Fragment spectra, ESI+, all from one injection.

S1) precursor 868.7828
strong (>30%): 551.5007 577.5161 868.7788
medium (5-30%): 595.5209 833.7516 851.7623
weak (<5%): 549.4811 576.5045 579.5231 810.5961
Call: Ion formula probably C53H106NO7+. Retention time: 576 s.

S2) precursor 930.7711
strong (>30%): 930.7585
medium (5-30%): 575.5017 [C37H67O4+] 577.5061 [C33H69O7+] 631.4875 633.5025 639.4927 657.5063 [C41H69O6+] 895.7292 913.7397
weak (<5%): 551.4993 [C35H67O4+]
Call: Ion formula probably C57H104NO8+. This ion alone may not settle the call. (p = 0.58). Retention time: 534 s.

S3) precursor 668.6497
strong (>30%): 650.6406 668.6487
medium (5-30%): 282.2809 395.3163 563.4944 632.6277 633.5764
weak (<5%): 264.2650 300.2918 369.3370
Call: Neutral losses: H2O to 650.6406. Tentative formulas, best first: C42H86NO4+ 0.89. If right, neutral C42H85NO4, [M+H]+. Assuming C42H86NO4+: assigned ions: 650.6406 C42H84NO3+, 369.3370 C23H45O3+, 300.2918 C18H38NO2+, 282.2809 C18H36NO+. Retention time: 526 s.

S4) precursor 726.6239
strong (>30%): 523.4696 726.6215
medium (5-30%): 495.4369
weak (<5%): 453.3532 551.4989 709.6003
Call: Tentative formulas, best first: C43H84NO7+ 0.42. Retention time: 530 s.

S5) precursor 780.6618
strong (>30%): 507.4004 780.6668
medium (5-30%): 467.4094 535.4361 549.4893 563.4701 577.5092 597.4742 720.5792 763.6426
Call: Neutral losses: NH3 to 763.6426. Retention time: 511 s.

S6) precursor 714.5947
strong (>30%): 697.5751 [C43H78NaO5+ (loss of NH3)] 714.5970 [precursor]
medium (5-30%): 339.2887 341.2904 341.3139 369.3544 [C27H45+] 415.3152 [C25H44NaO3+] 661.5994 679.5624 679.6176
Call: Ion formula probably C43H81NNaO5+. This ion alone may not settle the call. (p = 0.80). Retention time: 498 s.

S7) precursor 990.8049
strong (>30%): 601.5128 990.8022
medium (5-30%): 599.4984 679.5580 973.7767
weak (<5%): 677.5422
Call: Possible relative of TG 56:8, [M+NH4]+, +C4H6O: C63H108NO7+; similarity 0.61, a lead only. Retention time: 605 s.

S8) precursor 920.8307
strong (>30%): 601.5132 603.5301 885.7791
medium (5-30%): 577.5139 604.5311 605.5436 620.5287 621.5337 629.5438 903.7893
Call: Ion formula probably C57H110NO7+. Retention time: 585 s.

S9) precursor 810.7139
strong (>30%): 184.0732 465.3935 523.4684 537.4485 565.4780
medium (5-30%): 489.3899 551.4989 577.5149 599.4995 623.5027
Call: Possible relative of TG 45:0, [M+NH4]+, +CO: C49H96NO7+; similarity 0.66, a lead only. Retention time: 554 s.

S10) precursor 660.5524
strong (>30%): 337.2717 [C21H37O3+] 363.2902 [C23H39O3+] 625.5292 643.5273 [C41H71O5+ (loss of NH3)] 660.5554 [precursor]
medium (5-30%): 271.2418 [C20H31+] 289.2486 313.2732 [C19H37O3+] 338.2776 339.2840
Call: Ion formula C41H74NO5+; adduct and structure open. Class: Glycerolipids. (p = 0.99). Retention time: 446 s.

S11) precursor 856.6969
strong (>30%): 547.4686 [C35H63O4+] 856.6991 [precursor]
medium (5-30%): 545.4531 [C35H61O4+] 549.4829 573.4848 [C37H65O4+] 597.4828 599.4985 [C39H67O4+] 625.5150 [C41H69O4+] 839.6667
weak (<5%): 571.4707 [C37H63O4+]
Call: Ion formula probably C53H94NO7+. Retention time: 559 s.

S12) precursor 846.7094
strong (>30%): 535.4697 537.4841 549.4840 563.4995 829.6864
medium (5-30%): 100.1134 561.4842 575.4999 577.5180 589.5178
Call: Neutral losses: NH3 to 829.6864. Fragments with one fitting formula: 100.1134 C6H14N+. Retention time: 576 s.

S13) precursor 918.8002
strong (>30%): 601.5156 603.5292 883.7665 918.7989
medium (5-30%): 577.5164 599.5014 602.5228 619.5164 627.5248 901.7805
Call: Neutral losses: NH3 to 901.7805, H2O + NH3 to 883.7665. Retention time: 572 s.

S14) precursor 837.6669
strong (>30%): 538.4529 550.4887 563.4616 [C37H59N2O2+] 564.4673 566.4840 591.4980 [C37H67O5+] 592.4998 820.7045
medium (5-30%): 524.4700 549.4827 [C30H65N2O6+]
Call: Ion formula probably C52H89N2O6+. This ion alone may not settle the call. (p = 0.79). Retention time: 551 s.

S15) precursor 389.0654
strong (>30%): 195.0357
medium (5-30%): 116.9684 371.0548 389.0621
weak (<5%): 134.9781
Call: Possibly a dimer of the ion at 195.0357. Tentative formulas, best first: C13H18N4O6PS+ 0.29. Retention time: 527 s.

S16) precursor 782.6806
strong (>30%): 523.4705 [C33H63O4+] 551.5020 [C35H67O4+] 782.6808 [precursor]
weak (<5%): 509.4180 [C31H57O5+] 765.6562 [C47H89O7+ (loss of NH3)]
Call: Ion formula probably C47H92NO7+. Retention time: 571 s.

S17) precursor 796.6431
strong (>30%): 501.3921 [C32H53O4+] 523.3732 573.4865 [C37H65O4+] 575.5009 [C37H67O4+]
medium (5-30%): 59.0629 161.1325 [C12H17+] 495.3969 499.3799 [C32H51O4+] 577.5164 [C37H69O4+] 779.6102
Call: Ion formula probably C50H86NO6+. Retention time: 553 s.

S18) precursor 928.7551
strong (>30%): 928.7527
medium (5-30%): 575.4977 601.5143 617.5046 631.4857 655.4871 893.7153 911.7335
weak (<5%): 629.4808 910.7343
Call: Ion formula probably C57H102NO8+. This spectrum alone may not be enough to confirm it. Retention time: 534 s.

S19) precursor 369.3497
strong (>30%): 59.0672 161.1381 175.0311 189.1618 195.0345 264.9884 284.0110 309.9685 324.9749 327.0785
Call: Unassigned. Retention time: 989 s.

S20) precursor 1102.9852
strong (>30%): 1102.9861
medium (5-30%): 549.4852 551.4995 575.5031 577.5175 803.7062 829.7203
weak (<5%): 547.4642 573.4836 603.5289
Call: Ion formula probably C69H132NO8+. Retention time: 671 s.

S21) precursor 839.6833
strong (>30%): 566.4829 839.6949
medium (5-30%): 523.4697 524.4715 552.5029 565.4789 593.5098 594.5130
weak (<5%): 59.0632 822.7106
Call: Ion formula probably C53H92NO6+. The selected precursor is its M+1 isotope peak. (p = 0.62). Retention time: 566 s.

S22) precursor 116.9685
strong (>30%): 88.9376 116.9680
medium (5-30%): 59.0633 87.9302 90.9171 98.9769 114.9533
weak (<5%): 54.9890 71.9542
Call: Reads as inorganic or metal-containing ion. (p = 0.80). Retention time: 974 s.

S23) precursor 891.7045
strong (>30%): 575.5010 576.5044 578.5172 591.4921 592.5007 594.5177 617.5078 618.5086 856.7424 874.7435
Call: Ion formula probably C57H95O7+. This ion alone may not settle the call. Retention time: 567 s.

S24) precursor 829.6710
strong (>30%): 829.6746 [precursor]
medium (5-30%): 184.0726 [C5H15NO4P+] 771.5959 [C43H84N2O7P+ (loss of C4H10)]
weak (<5%): 185.0773 770.5964 784.5710
Call: Ion formula probably C47H94N2O7P+. A better scan would help confirm this. (p = 0.68). Retention time: 404 s.

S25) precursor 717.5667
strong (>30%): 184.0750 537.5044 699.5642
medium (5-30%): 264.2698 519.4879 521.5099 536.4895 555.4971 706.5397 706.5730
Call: Neutral losses: H2O to 699.5642, C6H12O6 to 537.5044. Retention time: 362 s.

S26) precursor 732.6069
strong (>30%): 732.6077 [precursor]
medium (5-30%): 411.3437 [C25H47O4+] 459.3453 [C29H47O4+] 549.4799 573.4879 [C37H65O4+ (loss of C8H17NO2)] 599.5026 [C39H67O4+ (loss of C6H15NO2)] 647.5519
weak (<5%): 437.3586 547.4656 715.5741
Call: Ion formula probably C45H82NO6+. A better scan would help confirm this. (p = 0.71). Retention time: 535 s.

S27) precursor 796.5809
strong (>30%): 796.5793 [precursor]
medium (5-30%): 184.0730 [C5H15NO4P+] 580.5344
weak (<5%): 579.5280 737.4514 779.5555 [C45H80O8P+ (loss of NH3)] 784.5761 785.5852
Call: Ion formula probably C45H83NO8P+. (p = 0.65). Retention time: 389 s.

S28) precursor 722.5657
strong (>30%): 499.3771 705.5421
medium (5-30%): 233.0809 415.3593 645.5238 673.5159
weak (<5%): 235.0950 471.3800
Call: Neutral losses: NH3 to 705.5421. Tentative formulas, best first: C41H76N3O7+ 0.27. Retention time: 502 s.

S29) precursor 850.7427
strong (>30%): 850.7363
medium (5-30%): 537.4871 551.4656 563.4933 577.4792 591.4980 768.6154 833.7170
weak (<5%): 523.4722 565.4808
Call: Neutral losses: NH3 to 833.7170. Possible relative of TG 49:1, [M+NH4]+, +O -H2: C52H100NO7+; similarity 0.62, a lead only. Retention time: 567 s.

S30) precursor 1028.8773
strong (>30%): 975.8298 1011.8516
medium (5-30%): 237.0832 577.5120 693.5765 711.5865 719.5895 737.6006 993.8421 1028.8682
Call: Neutral losses: NH3 to 1011.8516, H2O + NH3 to 993.8421. Retention time: 575 s.

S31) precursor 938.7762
strong (>30%): 549.4846 [C35H65O4+] 627.5311 [C41H71O4+] 938.7739 [precursor]
medium (5-30%): 625.5129 921.7465
weak (<5%): 551.4971 577.5154 [C37H69O4+] 603.5328 [C39H71O4+] 629.5474 [C41H73O4+] 651.5305 [C43H71O4+]
Call: Ion formula probably C59H104NO7+. Retention time: 600 s.

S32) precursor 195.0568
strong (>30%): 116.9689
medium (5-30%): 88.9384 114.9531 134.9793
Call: Reads as inorganic or metal-containing ion. (p = 0.80). Retention time: 769 s.

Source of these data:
Sample origin: Homo sapiens
Clinical group: bipolar disorder (type I)
Method: positive mode QTOF
Material: fasted plasma
Dataset: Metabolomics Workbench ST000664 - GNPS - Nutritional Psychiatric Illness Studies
